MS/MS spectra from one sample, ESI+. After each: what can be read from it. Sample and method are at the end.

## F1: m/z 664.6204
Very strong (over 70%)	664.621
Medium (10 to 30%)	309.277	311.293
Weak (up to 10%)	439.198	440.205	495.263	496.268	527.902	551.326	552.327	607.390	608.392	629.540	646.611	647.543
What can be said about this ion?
Ion C42H82NO4+, likely [M]+ of C42H82NO4; structure open. Elutes at 8.0 min.

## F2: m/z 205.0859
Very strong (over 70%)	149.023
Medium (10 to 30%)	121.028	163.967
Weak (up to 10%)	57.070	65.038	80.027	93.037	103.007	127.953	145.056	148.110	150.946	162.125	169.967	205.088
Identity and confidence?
Likely Monobutyl phthalate, CCCCOC(=O)c1ccccc1C(=O)O or a close isomer (C12H14O4, [M+H-H2O]+). Likely class: Benzene and substituted derivatives. Elutes at 8.3 min.
Fragment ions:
- 65.038 C5H5+
- 121.028 C7H5O2+ loss of C5H8O
- 149.023 C8H5O3+ loss of C4H8
Candidates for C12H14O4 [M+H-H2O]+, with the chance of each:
- Monobutyl phthalate, CCCCOC(=O)c1ccccc1C(=O)O 0.39
- none of these 0.61

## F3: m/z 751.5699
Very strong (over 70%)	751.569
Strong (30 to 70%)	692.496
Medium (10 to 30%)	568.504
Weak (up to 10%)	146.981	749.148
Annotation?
Probably SM 36:2;O2, C41H81N2O6P, as [M+Na]+. Elutes at 6.2 min.
Fragment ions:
- 692.496 C38H72NNaO6P+ loss of C3H9N
- 751.569 precursor

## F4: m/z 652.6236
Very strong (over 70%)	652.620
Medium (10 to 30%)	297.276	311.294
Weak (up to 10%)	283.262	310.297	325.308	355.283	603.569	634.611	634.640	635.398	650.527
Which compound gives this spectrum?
Tentative composition C41H82NO4+. Elutes at 8.0 min.
Fragment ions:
- 283.262 C18H35O2+
- 311.294 C20H39O2+
- 325.308 C21H41O2+
- 603.569 C40H75O3+ loss of CH7NO
- 634.611 C41H80NO3+ loss of H2O
- 652.620 precursor

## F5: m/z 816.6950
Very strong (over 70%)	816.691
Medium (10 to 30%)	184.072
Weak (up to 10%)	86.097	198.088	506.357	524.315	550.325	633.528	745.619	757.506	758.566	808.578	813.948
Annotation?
Tentatively the lipid SM 41:2;O2 (C46H91N2O6P, [M+NH4]+). Elutes at 6.6 min.
Fragment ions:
- 86.097 C5H12N+
- 198.088 C6H17NO4P+
- 633.528 C35H74N2O5P+
- 745.619 C42H86N2O6P+ loss of C4H9N
- 816.691 precursor

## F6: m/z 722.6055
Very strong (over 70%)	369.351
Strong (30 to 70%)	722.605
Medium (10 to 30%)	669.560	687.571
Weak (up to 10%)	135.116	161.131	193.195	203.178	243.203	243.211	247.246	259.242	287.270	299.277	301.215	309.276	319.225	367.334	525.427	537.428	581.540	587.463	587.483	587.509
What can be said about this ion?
Probably CE 20:4;O2, C47H76O4, as [M+NH4]+. Elutes at 8.0 min.
Fragment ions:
- 243.211 C18H27+
- 319.225 C20H31O3+
- 369.351 C27H45+
- 525.427 C35H57O3+
- 537.428 C36H57O3+
- 669.560 C47H73O2+ loss of 2 H2O + NH3
- 687.571 C47H75O3+ loss of H2O + NH3
- 722.605 precursor

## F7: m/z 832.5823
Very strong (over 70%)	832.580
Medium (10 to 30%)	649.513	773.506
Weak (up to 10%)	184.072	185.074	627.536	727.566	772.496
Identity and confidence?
Ion C46H84NNaO8P+, likely [M+Na]+ of C46H84NO8P; structure open. Likely class: Glycerophospholipids. Elutes at 8.5 min.
Fragment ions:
- 773.506 C43H75NaO8P+ loss of C3H9N
- 832.580 precursor

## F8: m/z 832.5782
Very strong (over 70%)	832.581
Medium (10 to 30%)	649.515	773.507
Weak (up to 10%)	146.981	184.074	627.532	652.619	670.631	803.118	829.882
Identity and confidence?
Ion C46H84NNaO8P+, likely [M+Na]+ of C46H84NO8P; structure open. Likely class: Glycerophospholipids. Elutes at 7.8 min.
Fragment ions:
- 146.981 C2H5NaO4P+
- 652.619 C41H82NO4+
- 773.507 C43H75NaO8P+ loss of C3H9N
- 832.581 precursor

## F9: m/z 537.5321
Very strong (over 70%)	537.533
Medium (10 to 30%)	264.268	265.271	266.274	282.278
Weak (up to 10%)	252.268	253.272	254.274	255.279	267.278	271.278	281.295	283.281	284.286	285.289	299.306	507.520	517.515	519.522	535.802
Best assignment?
Tentative composition C34H69N2O2+. Elutes at 7.2 min.

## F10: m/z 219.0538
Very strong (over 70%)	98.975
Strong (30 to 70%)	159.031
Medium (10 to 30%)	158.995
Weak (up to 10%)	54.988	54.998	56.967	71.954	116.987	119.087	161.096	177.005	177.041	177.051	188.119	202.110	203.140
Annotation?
Reads as metal adduct ion. Elutes at 7.9 min.

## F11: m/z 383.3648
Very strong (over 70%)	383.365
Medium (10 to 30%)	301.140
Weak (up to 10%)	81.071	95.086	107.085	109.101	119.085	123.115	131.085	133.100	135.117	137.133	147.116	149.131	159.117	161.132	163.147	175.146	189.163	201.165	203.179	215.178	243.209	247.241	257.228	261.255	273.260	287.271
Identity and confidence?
Composition C28H47+; not identified further. Likely class: Steroids and steroid derivatives. Elutes at 6.3 min.
Fragment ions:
- 107.085 C8H11+
- 109.101 C8H13+
- 119.085 C9H11+
- 131.085 C10H11+
- 133.100 C10H13+
- 135.117 C10H15+
- 137.133 C10H17+
- 147.116 C11H15+
- 159.117 C12H15+
- 161.132 C12H17+
- 163.147 C12H19+
- 175.146 C13H19+
- 189.163 C14H21+
- 203.179 C15H23+
- 215.178 C16H23+
- 243.209 C18H27+
- 247.241 C18H31+
- 287.271 C21H35+ loss of C7H12
- 383.365 precursor
Candidates, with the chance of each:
- Campesterol, CC(C)C(C)CCC(C)C1CCC2C3CC=C4CC(O)CCC4(C)C3CCC12C as [M+H-H2O]+ 0.13
- C=C1CCC2(C)C(=CCC3C2CCC2(C)C(C(C)CCCC(C)C)CCC32)C1 as [M+H]+ 0.07
- 6alpha-hydroxycampestanol, CC(C)C(C)CCC(C)C1CCC2C3CC(O)C4CC(O)CCC4(C)C3CCC12C as [M+H-2H2O]+ 0.04
- none of these 0.76

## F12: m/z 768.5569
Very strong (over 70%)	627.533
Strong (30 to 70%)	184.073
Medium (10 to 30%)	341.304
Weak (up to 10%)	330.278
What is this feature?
Tentative composition C43H79NO8P+. Likely class: Glycerophospholipids. Elutes at 7.0 min.
Fragment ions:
- 184.073 C5H15NO4P+
- 341.304 C21H41O3+
- 627.533 C41H71O4+

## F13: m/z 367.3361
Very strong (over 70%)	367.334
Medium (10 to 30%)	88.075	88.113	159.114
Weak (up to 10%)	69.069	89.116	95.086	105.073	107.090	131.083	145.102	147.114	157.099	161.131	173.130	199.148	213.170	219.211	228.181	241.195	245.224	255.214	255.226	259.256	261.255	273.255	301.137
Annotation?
Tentative composition C27H43+. Elutes at 7.9 min.

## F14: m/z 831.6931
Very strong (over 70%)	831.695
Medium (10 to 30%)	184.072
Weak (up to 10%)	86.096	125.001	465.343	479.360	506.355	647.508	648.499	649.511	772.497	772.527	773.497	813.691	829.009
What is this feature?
Ion C47H96N2O7P+, likely [M+H]+ of C47H95N2O7P; structure open. Elutes at 7.5 min.
Fragment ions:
- 184.072 C5H15NO4P+
- 479.360 C24H52N2O5P+
- 831.695 precursor

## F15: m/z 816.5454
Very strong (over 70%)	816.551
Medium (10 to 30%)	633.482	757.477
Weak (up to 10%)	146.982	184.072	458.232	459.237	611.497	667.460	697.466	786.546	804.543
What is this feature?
Ion C45H80NNaO8P+, likely [M+Na]+ of C45H80NO8P; structure open. Likely class: Glycerophospholipids. Elutes at 6.3 min.
Fragment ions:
- 146.982 C2H5NaO4P+
- 757.477 C42H71NaO8P+ loss of C3H9N
- 816.551 precursor

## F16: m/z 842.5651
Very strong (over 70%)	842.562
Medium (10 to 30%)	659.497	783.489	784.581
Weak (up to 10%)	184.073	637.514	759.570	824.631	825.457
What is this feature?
Composition C47H82NNaO8P+; not identified further. Likely class: Glycerophospholipids. Elutes at 6.6 min.
Fragment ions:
- 783.489 C44H73NaO8P+ loss of C3H9N
- 842.562 precursor

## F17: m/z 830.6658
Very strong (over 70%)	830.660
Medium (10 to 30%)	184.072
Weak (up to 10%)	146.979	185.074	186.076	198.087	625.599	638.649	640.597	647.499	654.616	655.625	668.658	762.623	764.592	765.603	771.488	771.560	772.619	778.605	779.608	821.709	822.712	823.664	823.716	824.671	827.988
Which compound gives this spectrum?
Ion C47H93NO8P+, likely [M+H]+ of C47H92NO8P; structure open. Elutes at 8.4 min.
Fragment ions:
- 184.072 C5H15NO4P+
- 647.499 C36H72O7P+
- 654.616 C44H80NO2+
- 764.592 C45H83NO6P+ loss of C2H10O2
- 772.619 C44H87NO7P+ loss of C3H6O
- 778.605 C46H85NO6P+ loss of CH8O2
- 830.660 precursor

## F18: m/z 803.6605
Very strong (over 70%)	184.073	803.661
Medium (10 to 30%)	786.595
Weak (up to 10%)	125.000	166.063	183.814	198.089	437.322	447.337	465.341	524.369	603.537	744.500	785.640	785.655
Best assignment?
Ion C45H92N2O7P+, likely [M+H]+ of C45H91N2O7P; structure open. Elutes at 7.0 min.
Fragment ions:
- 125.000 C2H6O4P+
- 184.073 C5H15NO4P+
- 465.341 C23H50N2O5P+
- 785.655 C45H90N2O6P+ loss of H2O
- 803.661 precursor

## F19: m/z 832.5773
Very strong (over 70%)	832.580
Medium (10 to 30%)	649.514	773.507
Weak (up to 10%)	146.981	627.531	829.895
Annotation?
Ion C46H84NNaO8P+, likely [M+Na]+ of C46H84NO8P; structure open. Likely class: Glycerophospholipids. Elutes at 7.0 min.
Fragment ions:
- 146.981 C2H5NaO4P+
- 773.507 C43H75NaO8P+ loss of C3H9N
- 832.580 precursor

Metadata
Organism: Ovis aries
Dose: medium
Treatment: gestational BPA
Material: plasma
Title: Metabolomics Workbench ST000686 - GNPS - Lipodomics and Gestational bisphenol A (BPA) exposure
